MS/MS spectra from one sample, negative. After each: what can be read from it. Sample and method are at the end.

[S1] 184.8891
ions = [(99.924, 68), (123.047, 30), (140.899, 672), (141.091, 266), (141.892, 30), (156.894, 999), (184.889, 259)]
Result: Mass differences fit CO to 156.894, CO2 to 140.899. No formula scored well. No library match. Observed at 38.9 min. Collision energy 21.5.

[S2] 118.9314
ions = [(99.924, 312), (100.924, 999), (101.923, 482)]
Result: Likely inorganic or metal-containing ion. The spectrum may be mixed. Observed at 38.9 min. Collision energy 21.5.

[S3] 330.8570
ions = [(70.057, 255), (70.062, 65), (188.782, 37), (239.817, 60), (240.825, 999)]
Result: Likely inorganic or metal-containing ion. This scan alone may not settle the call. Observed at 38.9 min. Collision energy 21.5.

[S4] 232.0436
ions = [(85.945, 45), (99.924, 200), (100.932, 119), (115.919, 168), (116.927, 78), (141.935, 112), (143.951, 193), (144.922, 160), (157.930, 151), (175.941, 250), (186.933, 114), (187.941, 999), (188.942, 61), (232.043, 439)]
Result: Likely inorganic or metal-containing ion. The spectrum may be mixed. Observed at 38.9 min. Collision energy 21.5.

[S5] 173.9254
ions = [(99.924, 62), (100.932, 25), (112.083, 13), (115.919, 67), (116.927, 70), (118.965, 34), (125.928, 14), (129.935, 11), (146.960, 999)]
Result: Likely inorganic or metal-containing ion. Observed at 38.9 min. Collision energy 21.5.

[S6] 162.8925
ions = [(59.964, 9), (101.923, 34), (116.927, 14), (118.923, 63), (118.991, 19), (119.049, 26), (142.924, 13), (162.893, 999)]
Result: Likely inorganic or metal-containing ion. This scan alone may not settle the call. Observed at 38.9 min. Collision energy 21.5.

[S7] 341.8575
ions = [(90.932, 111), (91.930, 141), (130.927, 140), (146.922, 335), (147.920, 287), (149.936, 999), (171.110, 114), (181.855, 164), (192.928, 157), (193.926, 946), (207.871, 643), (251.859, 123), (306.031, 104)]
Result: Likely inorganic or metal-containing ion. Observed at 38.9 min. Collision energy 21.5.

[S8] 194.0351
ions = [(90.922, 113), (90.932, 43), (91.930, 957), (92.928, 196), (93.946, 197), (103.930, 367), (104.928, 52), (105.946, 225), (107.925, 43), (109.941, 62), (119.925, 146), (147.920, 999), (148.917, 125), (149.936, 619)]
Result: Likely inorganic or metal-containing ion. The spectrum may be mixed. Observed at 38.9 min. Collision energy 21.5.

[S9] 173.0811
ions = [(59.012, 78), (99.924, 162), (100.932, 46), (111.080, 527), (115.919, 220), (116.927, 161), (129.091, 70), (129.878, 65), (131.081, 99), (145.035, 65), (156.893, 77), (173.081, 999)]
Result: Likely inorganic or metal-containing ion. This scan alone may not settle the call. Observed at 38.9 min. Collision energy 21.5.

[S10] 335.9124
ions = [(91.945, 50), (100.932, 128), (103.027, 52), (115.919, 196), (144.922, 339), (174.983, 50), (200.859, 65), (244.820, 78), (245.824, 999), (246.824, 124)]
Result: Likely inorganic or metal-containing ion. Observed at 38.9 min. Collision energy 21.5.

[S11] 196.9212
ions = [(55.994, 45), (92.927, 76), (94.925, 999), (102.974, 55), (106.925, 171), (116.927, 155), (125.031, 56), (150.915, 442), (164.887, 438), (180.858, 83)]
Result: Likely inorganic or metal-containing ion. Observed at 38.9 min. Collision energy 21.5.

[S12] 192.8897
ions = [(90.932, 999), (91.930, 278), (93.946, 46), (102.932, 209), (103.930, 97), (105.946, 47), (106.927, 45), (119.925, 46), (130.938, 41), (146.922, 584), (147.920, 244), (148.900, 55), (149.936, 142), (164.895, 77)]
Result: Likely inorganic or metal-containing ion. The spectrum may be mixed. Observed at 38.9 min. Collision energy 21.5.

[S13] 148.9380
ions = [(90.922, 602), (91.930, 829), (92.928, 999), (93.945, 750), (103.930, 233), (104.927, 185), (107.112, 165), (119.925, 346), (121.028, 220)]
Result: Likely inorganic or metal-containing ion. The spectrum may be mixed. Observed at 38.9 min. Collision energy 21.5.

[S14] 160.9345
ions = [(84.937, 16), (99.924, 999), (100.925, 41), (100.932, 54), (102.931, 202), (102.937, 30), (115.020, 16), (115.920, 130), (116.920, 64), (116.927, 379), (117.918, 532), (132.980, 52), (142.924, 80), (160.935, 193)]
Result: Likely inorganic or metal-containing ion. The spectrum may be mixed. Observed at 38.9 min. Collision energy 21.5.

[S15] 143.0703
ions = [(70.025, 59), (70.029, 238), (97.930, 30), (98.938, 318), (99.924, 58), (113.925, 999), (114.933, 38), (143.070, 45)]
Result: Likely inorganic or metal-containing ion. The spectrum may be mixed. Observed at 39.0 min. Collision energy 21.5.

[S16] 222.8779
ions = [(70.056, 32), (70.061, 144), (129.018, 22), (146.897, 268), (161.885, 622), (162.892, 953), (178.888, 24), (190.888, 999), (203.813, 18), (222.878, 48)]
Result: Likely inorganic or metal-containing ion. Observed at 39.0 min. Collision energy 21.5.

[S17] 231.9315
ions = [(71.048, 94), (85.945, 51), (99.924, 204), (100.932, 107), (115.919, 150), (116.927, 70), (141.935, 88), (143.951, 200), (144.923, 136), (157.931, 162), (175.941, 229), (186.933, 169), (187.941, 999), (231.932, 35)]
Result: Likely inorganic or metal-containing ion. Observed at 39.0 min. Collision energy 21.5.

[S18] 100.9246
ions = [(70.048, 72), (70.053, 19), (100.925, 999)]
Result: Likely inorganic or metal-containing ion. This scan alone may not settle the call. The spectrum may be mixed. Observed at 39.0 min. Collision energy 21.5.

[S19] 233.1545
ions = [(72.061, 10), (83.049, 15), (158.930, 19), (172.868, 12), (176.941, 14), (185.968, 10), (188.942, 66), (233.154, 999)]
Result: Likely inorganic or metal-containing ion. This scan alone may not settle the call. Observed at 39.0 min. Collision energy 21.5.

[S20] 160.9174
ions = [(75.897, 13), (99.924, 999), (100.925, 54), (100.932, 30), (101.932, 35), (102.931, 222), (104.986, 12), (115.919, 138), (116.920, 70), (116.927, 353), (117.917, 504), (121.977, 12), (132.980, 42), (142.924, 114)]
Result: Likely inorganic or metal-containing ion. The spectrum may be mixed. Observed at 39.0 min. Collision energy 21.5.

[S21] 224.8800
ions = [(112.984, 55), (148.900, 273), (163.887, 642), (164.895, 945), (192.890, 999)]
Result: Likely inorganic or metal-containing ion. Observed at 39.0 min. Collision energy 21.5.

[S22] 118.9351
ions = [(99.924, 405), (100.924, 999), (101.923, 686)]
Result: Likely inorganic or metal-containing ion. This scan alone may not settle the call. The spectrum may be mixed. Observed at 39.0 min. Collision energy 21.5.

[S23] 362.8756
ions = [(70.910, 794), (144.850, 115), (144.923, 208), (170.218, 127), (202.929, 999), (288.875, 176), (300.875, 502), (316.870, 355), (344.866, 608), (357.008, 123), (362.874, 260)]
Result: Likely inorganic or metal-containing ion. Observed at 39.0 min. Collision energy 21.5.

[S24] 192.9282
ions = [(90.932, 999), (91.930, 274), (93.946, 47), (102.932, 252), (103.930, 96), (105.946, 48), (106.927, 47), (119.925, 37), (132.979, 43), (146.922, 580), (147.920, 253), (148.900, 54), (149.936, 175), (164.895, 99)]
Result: Likely inorganic or metal-containing ion. Observed at 39.0 min. Collision energy 21.5.

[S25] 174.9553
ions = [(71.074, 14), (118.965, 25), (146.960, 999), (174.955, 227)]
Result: Likely inorganic or metal-containing ion. This scan alone may not settle the call. Observed at 39.0 min. Collision energy 21.5.

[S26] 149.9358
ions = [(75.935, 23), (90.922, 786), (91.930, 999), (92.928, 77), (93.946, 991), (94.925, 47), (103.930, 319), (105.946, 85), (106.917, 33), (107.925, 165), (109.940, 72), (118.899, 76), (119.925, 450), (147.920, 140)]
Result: Likely inorganic or metal-containing ion. Observed at 39.0 min. Collision energy 21.5.

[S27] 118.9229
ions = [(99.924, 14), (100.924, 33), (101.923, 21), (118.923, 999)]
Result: Likely inorganic or metal-containing ion. Observed at 39.0 min. Collision energy 21.5.

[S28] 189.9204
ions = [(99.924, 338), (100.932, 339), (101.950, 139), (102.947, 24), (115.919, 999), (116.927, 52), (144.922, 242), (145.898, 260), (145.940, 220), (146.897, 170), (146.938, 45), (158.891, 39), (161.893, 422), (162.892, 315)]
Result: Likely inorganic or metal-containing ion. Observed at 39.0 min. Collision energy 21.5.

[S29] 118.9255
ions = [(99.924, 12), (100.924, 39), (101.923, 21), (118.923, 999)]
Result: Likely inorganic or metal-containing ion. Observed at 39.0 min. Collision energy 21.5.

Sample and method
Sample origin: Solanum lycopersicum
MS platform: Thermo Q Exactive Plus Orbitrap
Extract: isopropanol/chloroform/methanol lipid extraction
Material: roots
Treatment: control (no waterlogging)
Method: C30 reversed phase, negative mode
Strain: Moneymaker
Run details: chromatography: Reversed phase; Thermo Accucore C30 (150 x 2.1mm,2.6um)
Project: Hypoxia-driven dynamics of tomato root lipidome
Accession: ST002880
